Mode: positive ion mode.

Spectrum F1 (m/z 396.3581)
396.3565:100[C23H46N3O2+ precursor] 113.0715:58[C5H9N2O+] 130.0975:50[C5H12N3O+] 129.0653:15[C5H9N2O2+] 159.1190:5 113.0459:5 112.0387:4[C5H6NO2+] 167.0669:4 310.3189:4 111.0530:3 311.3089:3 173.0785:3 211.9649:3 242.9362:3 374.9514:3
Assignment: Best ion formula, uncertain: C23H46N3O2+. A better scan would help confirm this. Observed at 7.2 min.

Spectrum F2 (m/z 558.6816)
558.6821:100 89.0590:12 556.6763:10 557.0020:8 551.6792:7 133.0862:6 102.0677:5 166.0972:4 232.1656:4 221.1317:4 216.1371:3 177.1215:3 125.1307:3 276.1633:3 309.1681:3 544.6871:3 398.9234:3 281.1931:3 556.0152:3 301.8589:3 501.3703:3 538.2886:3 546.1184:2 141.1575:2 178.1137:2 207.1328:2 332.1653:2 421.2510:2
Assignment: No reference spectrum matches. Formula: undetermined. Small ions: 166.0972 C8H12N3O+, 133.0862 C6H13O3+, 89.0590 C4H9O2+. Commonly read as 133.0862 (polyethylene glycol unit), 89.0590 (polyethylene glycol unit), though other structures fit. Observed at 7.3 min.

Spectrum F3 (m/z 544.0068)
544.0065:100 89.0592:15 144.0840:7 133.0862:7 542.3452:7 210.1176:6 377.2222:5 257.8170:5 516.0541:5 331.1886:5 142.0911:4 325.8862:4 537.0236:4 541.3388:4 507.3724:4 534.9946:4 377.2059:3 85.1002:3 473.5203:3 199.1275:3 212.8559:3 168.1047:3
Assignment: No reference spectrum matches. Formula: undetermined. Small ions: 133.0862 C6H13O3+, 89.0592 C4H9O2+. Commonly read as 133.0862 (polyethylene glycol unit), 89.0592 (polyethylene glycol unit), though other structures fit. Observed at 7.3 min.

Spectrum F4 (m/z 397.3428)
397.3426:100[C23H45N2O3+ precursor] 131.0808:98[C5H11N2O2+] 114.0545:34[C5H8NO2+] 132.0846:5 113.0685:2 310.3139:2 115.0575:1 85.1030:1
Assignment: Ion C23H45N2O3+, likely [M+H]+ of C23H44N2O3; structure open. Observed at 7.3 min.
Possible structures for C23H44N2O3 [M+H]+ (probability): CCCCCCCCCCCCCCCCCC(=O)NCCN1CCOC1=O (in silico), p=0.16; other, p=0.84

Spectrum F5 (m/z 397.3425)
131.0812:100[C5H11N2O2+] 397.3428:94[C23H45N2O3+ precursor] 114.0547:39[C5H8NO2+] 132.0856:7 113.0709:5[C5H9N2O+] 115.0567:3 310.3135:1
Assignment: Ion C23H45N2O3+, likely [M+H]+ of C23H44N2O3; structure open. Observed at 7.3 min.
Possible structures for C23H44N2O3 [M+H]+ (probability): CCCCCCCCCCCCCCCCCC(=O)NCCN1CCOC1=O (in silico), p=0.16; other, p=0.84

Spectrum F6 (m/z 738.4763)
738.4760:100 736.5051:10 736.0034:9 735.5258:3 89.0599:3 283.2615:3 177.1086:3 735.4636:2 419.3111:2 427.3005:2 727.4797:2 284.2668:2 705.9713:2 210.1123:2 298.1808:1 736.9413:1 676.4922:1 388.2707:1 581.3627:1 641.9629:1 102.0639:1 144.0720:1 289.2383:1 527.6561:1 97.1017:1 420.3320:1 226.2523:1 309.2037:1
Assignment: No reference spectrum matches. Formula: undetermined. Small ions: 97.1017 C7H13+, 89.0599 C4H9O2+. Commonly read as 89.0599 (polyethylene glycol unit), though other structures fit. Observed at 7.3 min.

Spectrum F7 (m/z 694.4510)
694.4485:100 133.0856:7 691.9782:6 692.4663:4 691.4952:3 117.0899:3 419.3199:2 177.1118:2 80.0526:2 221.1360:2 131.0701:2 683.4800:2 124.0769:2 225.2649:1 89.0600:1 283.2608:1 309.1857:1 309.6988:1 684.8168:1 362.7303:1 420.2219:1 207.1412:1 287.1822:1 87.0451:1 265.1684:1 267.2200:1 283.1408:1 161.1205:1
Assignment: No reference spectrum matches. Formula: undetermined. Small ions: 133.0856 C6H13O3+, 131.0701 C6H11O3+, 89.0600 C4H9O2+. Commonly read as 133.0856 (polyethylene glycol unit), 89.0600 (polyethylene glycol unit), though other structures fit. Observed at 7.4 min.

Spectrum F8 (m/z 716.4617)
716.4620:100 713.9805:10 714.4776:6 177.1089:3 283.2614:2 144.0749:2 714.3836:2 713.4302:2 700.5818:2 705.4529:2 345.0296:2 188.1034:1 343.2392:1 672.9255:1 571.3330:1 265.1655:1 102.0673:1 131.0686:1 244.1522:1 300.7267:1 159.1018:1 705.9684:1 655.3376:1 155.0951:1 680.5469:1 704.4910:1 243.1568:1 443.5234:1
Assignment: Best ion formula, uncertain: C34H70NO12S+. A better scan would help confirm this. Observed at 7.4 min.

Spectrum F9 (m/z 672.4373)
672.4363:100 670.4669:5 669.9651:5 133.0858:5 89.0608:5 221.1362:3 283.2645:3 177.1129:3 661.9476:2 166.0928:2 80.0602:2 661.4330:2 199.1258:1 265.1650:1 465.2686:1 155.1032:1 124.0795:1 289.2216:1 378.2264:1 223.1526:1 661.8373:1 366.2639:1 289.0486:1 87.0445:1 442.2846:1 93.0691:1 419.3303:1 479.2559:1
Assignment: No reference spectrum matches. Formula: undetermined. Small ions: 133.0858 C6H13O3+, 93.0691 C7H9+, 87.0445 C4H7O2+. Commonly read as 133.0858 (polyethylene glycol unit), though other structures fit. Observed at 7.4 min.

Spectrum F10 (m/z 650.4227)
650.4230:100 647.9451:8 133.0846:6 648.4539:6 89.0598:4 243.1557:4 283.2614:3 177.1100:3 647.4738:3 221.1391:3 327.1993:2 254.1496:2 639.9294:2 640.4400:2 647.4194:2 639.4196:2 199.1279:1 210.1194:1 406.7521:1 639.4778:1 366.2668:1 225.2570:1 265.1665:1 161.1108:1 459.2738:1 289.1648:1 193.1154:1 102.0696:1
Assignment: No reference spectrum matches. Formula: undetermined. Small ions: 89.0598 C4H9O2+. Commonly read as 89.0598 (polyethylene glycol unit), though other structures fit. Observed at 7.4 min.

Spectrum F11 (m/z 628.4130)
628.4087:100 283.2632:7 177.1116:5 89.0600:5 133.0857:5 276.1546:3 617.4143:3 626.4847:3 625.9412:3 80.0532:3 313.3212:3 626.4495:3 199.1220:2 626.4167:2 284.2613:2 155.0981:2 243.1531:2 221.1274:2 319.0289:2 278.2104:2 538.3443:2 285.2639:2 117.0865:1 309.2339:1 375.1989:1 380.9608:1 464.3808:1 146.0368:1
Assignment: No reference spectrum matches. Formula: undetermined. Small ions: 133.0857 C6H13O3+, 89.0600 C4H9O2+. Commonly read as 133.0857 (polyethylene glycol unit), 89.0600 (polyethylene glycol unit), though other structures fit. Observed at 7.4 min.

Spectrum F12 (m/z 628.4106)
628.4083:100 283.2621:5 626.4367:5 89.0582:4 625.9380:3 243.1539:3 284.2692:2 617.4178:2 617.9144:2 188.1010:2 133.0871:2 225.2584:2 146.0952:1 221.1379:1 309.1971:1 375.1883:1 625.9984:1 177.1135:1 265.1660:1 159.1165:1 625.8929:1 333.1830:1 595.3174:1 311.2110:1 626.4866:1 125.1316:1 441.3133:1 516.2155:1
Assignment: Best ion formula, uncertain: C30H62NO10S+. A better scan would help confirm this. Observed at 7.4 min.

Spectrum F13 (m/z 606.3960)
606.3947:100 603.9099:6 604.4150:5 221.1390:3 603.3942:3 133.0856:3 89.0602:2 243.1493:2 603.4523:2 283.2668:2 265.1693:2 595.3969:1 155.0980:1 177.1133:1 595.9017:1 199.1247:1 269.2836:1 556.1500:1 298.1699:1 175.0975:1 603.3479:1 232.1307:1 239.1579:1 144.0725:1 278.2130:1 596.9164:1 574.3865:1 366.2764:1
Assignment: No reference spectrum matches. Formula: undetermined. Small ions: 133.0856 C6H13O3+, 89.0602 C4H9O2+. Commonly read as 133.0856 (polyethylene glycol unit), 89.0602 (polyethylene glycol unit), though other structures fit. Observed at 7.4 min.

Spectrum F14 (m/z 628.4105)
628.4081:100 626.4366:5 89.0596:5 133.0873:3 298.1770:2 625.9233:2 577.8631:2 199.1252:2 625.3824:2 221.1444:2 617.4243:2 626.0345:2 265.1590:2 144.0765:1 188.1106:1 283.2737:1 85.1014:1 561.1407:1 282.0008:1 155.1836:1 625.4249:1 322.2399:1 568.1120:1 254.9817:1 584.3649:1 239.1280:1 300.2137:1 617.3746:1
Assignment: Best ion formula, uncertain: C30H62NO10S+. A better scan would help confirm this. Observed at 7.4 min.

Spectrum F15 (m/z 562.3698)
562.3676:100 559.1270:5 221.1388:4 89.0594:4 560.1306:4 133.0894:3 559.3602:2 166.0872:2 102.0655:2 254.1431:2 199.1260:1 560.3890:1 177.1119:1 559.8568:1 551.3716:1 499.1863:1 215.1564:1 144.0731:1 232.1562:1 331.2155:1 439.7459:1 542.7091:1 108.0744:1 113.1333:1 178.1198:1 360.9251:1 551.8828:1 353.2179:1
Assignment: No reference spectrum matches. Formula: undetermined. Small ions: 102.0655 C3H8N3O+, 89.0594 C4H9O2+. Commonly read as 89.0594 (polyethylene glycol unit), though other structures fit. Observed at 7.5 min.
